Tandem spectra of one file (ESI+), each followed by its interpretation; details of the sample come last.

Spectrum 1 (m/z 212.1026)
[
109.076:100 <C6H9N2+>
96.068:44
153.066:30 <C7H9N2O2+ (*C(Cc1cncn1C)C(=O)O)>
95.060:30 <C5H7N2+ (*Cc1cncn1C)>
124.088:12
212.103:10 <C9H14N3O3+ (precursor)>
135.053:9
170.091:7 <C7H12N3O2+ (C2H2O lost)>
97.075:7 <C5H9N2+ (*Cc1cncn1C)>
126.100:6
166.099:6
107.062:5
110.072:5
125.071:5 <C6H9N2O+ (C3H5NO2 lost)>
]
[M+H]+ of C9H13N3O3, probably N-Acetyl-3-methylhistidine, CC(=O)NC(Cc1cncn1C)C(=O)O. Eluted at 14 s.
Chance of each structure for C9H13N3O3 [M+H]+: 78% N-Acetyl-3-methylhistidine, CC(=O)NC(Cc1cncn1C)C(=O)O | 3% N-Acetyl-1-methyl-histidine, CC(=O)NC(Cc1cn(C)cn1)C(=O)O | 19% other

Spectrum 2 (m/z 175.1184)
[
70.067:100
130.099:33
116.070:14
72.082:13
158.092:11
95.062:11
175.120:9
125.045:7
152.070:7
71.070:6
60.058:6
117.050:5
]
Losses from the precursor: NH3 to 158.092. Small ions: 116.070 C5H10NO2+, 72.082 C4H10N+. Eluted at 19 s.

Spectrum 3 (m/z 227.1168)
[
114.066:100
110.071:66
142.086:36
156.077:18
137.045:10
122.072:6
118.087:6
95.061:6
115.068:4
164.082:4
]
Small ions: 118.087 C5H12NO2+, 95.061 C5H7N2+. Eluted at 20 s.

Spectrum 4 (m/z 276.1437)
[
230.138:100 <C11H20NO4+ (CH2O2 lost)>
212.127:55 <C11H18NO3+ (CH2O2 + H2O lost)>
120.081:43 <C8H10N+>
109.076:26
258.133:26 <C12H20NO5+ (H2O lost)>
161.070:24
143.058:21
98.097:20
132.101:20 <C6H14NO2+>
86.097:19 <C5H12N+>
108.044:19 <C6H6NO+>
170.093:19
112.040:18 <C5H6NO2+>
140.105:17 <C8H14NO+>
156.065:16 <C7H10NO3+>
164.107:16 <C10H14NO+>
84.082:15 <C5H10N+>
88.040:14 <C3H6NO2+>
276.145:14 <C12H22NO6+ (precursor)>
87.032:14
231.138:13
126.104:13
210.110:12 <C11H16NO3+ (CH6O3 lost)>
232.111:12
140.080:12
85.028:12 <C4H5O2+>
144.064:11 <C6H10NO3+>
128.107:11 <C7H14NO+>
167.081:11
146.062:10
110.075:10
95.062:9
136.080:9
194.115:9
126.062:9
214.142:9 <C11H20NO3+ (CH2O3 lost)>
]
Tentative composition C12H22NO6+. Eluted at 26 s.

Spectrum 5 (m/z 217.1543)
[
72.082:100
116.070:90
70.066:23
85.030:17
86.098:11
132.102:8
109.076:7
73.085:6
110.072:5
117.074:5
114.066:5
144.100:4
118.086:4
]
The ion is C10H21N2O3+. This scan alone may not settle the call. Eluted at 27 s.

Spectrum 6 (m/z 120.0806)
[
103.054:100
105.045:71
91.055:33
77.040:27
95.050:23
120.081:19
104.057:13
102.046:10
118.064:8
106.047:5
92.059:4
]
The ion is C8H10N+. Eluted at 28 s.

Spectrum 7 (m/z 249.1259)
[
72.082:100
136.075:95 <C8H10NO+>
120.080:75 <C8H10N+>
133.031:67 <C5H9O2S+>
110.071:64
150.057:46 <C5H12NO2S+ (C5H9NO lost)>
163.040:38
104.053:38 <C4H10NS+>
123.044:26 <C7H7O2+>
165.053:26
119.048:26 <C8H7O+>
114.066:22
84.045:20 <C4H6NO+>
70.066:19 <C4H8N+>
178.135:19
184.099:15
232.152:14
130.048:13
152.083:12
84.082:11
135.041:11
147.041:11
182.080:9
91.054:9 <C7H7+>
103.055:9
109.075:9 <C6H9N2+>
116.071:8 <C5H10NO2+>
102.055:8 <C4H8NO2+>
121.085:7
155.118:7 <C8H15N2O+ (C2H6O2S lost)>
145.029:7
249.124:7 <C10H21N2O3S+ (precursor)>
158.082:7
247.111:7
138.095:7
137.048:6
]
Tentative composition C10H21N2O3S+. Class: Carboxylic acids and derivatives. Eluted at 29 s.

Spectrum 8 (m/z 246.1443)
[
141.101:100 <C7H13N2O+>
110.023:50 <C5H4NO2+>
113.107:49 <C6H13N2+>
166.087:38
98.024:15 <C4H4NO2+>
124.039:14 <C6H6NO2+>
86.097:13 <C5H12N+>
212.092:12
187.106:10 <C8H15N2O3+ (C2H5NO lost)>
155.116:10 <C8H15N2O+ (C2H5NO3 lost)>
142.104:8
87.056:8 <C3H7N2O+>
150.057:8
72.083:7
181.097:7 <C9H13N2O2+ (CH7NO2 lost)>
85.040:6 <C3H5N2O+>
183.112:6 <C9H15N2O2+ (CH5NO2 lost)>
151.098:5
152.082:5 <C7H10N3O+ (C3H10O3 lost)>
138.090:5 <C8H12NO+>
133.032:4
84.081:4 <C5H10N+>
]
[M+H]+ of C10H19N3O4; a weak lead is Asn-Leu, CC(C)CC(NC(=O)C(N)CC(N)=O)C(=O)O or something close to it. Eluted at 32 s.
Chance of each structure for C10H19N3O4 [M+H]+: 64% Asn-Leu, CC(C)CC(NC(=O)C(N)CC(N)=O)C(=O)O | 4% Asparaginyl-Isoleucine, CCC(C)C(NC(=O)C(N)CC(N)=O)C(=O)O | 32% other

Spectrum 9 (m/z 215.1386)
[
116.071:100 <C5H10NO2+ (C5H9NO lost)>
70.066:28
167.129:24
72.082:22
114.066:20
186.087:9
86.097:9 <C5H12N+>
140.081:7
109.075:6 <C6H9N2+>
112.072:6
132.101:5 <C6H14NO2+ (C4H5NO lost)>
84.081:4 <C5H10N+>
127.088:4
]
Likely formula C10H18N2O3 ([M+H]+, ion C10H19N2O3+). Eluted at 34 s.
Chance of each structure for C10H18N2O3 [M+H]+: 15% Valylproline, CC(C)C(N)C(=O)N1CCCC1C(=O)O | 3% 1-[2-(propan-2-ylamino)acetyl]pyrrolidine-2-carboxylic acid, CC(C)NCC(=O)N1CCCC1C(=O)O | 82% other

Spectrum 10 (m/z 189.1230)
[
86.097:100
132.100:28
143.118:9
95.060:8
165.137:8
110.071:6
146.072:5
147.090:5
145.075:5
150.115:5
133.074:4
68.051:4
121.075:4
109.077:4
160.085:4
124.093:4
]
Small ions: 86.097 C5H12N+. Candidate ion formulas, none certain: C8H17N2O3+, score 0.49. Eluted at 35 s.

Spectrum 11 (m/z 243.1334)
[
141.101:100 <C7H13N2O+>
225.159:56
113.107:47 <C6H13N2+>
197.164:35
152.141:33
110.024:25 <C5H4NO2+>
86.097:23 <C5H12N+>
84.081:17 <C5H10N+>
112.075:16 <C6H10NO+>
109.076:16 <C6H9N2+>
84.045:16
85.040:15 <C3H5N2O+>
166.086:14 <C9H12NO2+ (C2H7NO2 lost)>
170.101:9
113.033:9 <C4H5N2O2+>
169.098:9
124.038:9 <C6H6NO2+>
197.128:8 <C10H17N2O2+ (CH2O2 lost)>
226.163:8
180.136:7
151.096:7 <C6H15O4+ (C5H4N2 lost)>
110.071:7
114.043:7
116.070:6 <C5H10NO2+>
132.102:6 <C6H14NO2+>
124.081:6
138.092:6
187.109:5
114.066:5
96.068:5
83.060:5 <C4H7N2+>
141.069:4
69.070:4 <C5H9+>
135.089:4
]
Tentative composition C11H19N2O4+. Eluted at 38 s.

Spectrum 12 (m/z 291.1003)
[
145.031:100 <C6H9O2S+>
84.046:32
109.076:28 <C6H9N2+>
159.092:22 <C10H11N2+>
110.070:15
84.081:15 <C5H10N+>
73.012:14
153.067:14 <C4H13N2O2S+>
247.132:13
182.130:13
170.091:12
144.081:12 <C10H10N+>
120.081:11 <C8H10N+>
130.048:11 <C5H8NO3+>
96.068:10
132.080:10 <C9H10N+>
130.062:10
156.101:10 <C8H14NO2+>
150.101:9
234.120:8
125.071:8 <C6H9N2O+>
180.114:7
122.059:7 <C7H8NO+>
146.034:7
130.085:7 <C6H12NO2+>
160.088:6
95.062:6
114.064:6
136.076:6 <C8H10NO+>
86.098:6
112.083:5
175.094:5
245.142:5
140.069:5 <C7H10NO2+>
241.127:4
205.097:4 <C11H13N2O2+ (H6O3S lost)>
]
[M+H]+ of C11H18N2O5S; best candidate, uncertain: Glutamyl-S-allylcysteine, C=CCSCC(NC(=O)CCC(N)C(=O)O)C(=O)O. Eluted at 41 s.
Chance of each structure for C11H18N2O5S [M+H]+: 51% Glutamyl-S-allylcysteine, C=CCSCC(NC(=O)CCC(N)C(=O)O)C(=O)O | 49% other

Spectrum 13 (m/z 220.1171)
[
120.080:100 <C8H10N+>
134.059:52 <C8H8NO+ (CH10O4 lost)>
103.054:21 <C8H7+>
124.076:9 <C7H10NO+ (C2H8O4 lost)>
106.066:4 <C7H8N+>
]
Likely formula C9H17NO5 ([M+H]+, ion C9H18NO5+). This scan alone may not settle the call. Eluted at 42 s.
Chance of each structure for C9H17NO5 [M+H]+: 29% pantothenic acid, CC(C)(CO)C(O)C(=O)NCCC(=O)O | 71% other

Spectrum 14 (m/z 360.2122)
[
86.097:100 <C5H12N+>
185.164:80 <C10H21N2O+>
148.059:50 <C5H10NO4+>
245.113:44 <C10H17N2O5+>
247.128:40 <C10H19N2O5+>
129.102:33 <C6H13N2O+>
175.118:32
84.081:27 <C5H10N+>
70.067:24
114.066:22 <C4H8N3O+>
110.072:19
164.080:18 <C8H10N3O+>
188.074:16
224.101:13
344.171:12
72.082:12 <C4H10N+>
130.054:12
213.161:12
112.086:11 <C5H10N3+>
153.064:10
156.071:10
246.113:10 <C14H16NO3+>
84.044:10 <C4H6NO+>
149.065:9
143.116:9
170.094:8
130.091:8
200.179:8
299.150:8 <C15H23O6+ (CH7N3 lost)>
139.087:8 <C7H11N2O+>
146.063:8
183.150:8 <C10H19N2O+>
136.068:7
183.113:7 <C9H15N2O2+>
241.121:7
248.121:7 <C9H18N3O5+>
]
Tentative composition C16H30N3O6+. Eluted at 44 s.
Chance of each structure for C16H29N3O6 [M+H]+: 15% Leu-Val-Glu, CC(C)CC(N)C(=O)NC(C(=O)NC(CCC(=O)O)C(=O)O)C(C)C | 9% Ile-Val-Glu, CCC(C)C(N)C(=O)NC(C(=O)NC(CCC(=O)O)C(=O)O)C(C)C | 76% other

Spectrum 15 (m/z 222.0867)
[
134.059:100 <C8H8NO+ (C2H4N2O2 lost)>
120.081:40 <C8H10N+>
165.102:11
135.063:8
222.085:6 <C10H12N3O3+ (precursor)>
106.065:6 <C7H8N+>
103.055:5 <C8H7+>
204.075:5 <C10H10N3O2+ (H2O lost)>
119.036:5
121.082:4
]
Tentative composition C10H12N3O3+. Eluted at 47 s.

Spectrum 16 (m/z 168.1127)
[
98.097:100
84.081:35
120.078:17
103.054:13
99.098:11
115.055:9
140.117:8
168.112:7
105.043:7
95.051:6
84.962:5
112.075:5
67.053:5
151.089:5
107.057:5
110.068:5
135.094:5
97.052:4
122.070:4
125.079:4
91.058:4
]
Candidate ion formulas, none certain: C8H14N3O+, score 0.81. Top candidate: [M+H]+ of C8H13N3O. Under C8H14N3O+: main product ions: 140.117 C7H14N3+, 122.070 C6H8N3+, 112.075 C6H10NO+, 98.097 C6H12N+, 84.081 C5H10N+, 67.053 C5H7+. Eluted at 48 s.

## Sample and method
Source given for the study: food metagenome
MS platform: maXis
Run details: method: C18 RP-UHPLC, positive polarity, Bruker maXis Impact; extract: ethanol; material: spiced, cooked chicken in chicken biryani
Study: GFOP - Food - Plate5 meat
Keywords: Global FoodOmics, food, metabolome, meat, raw, microbiome
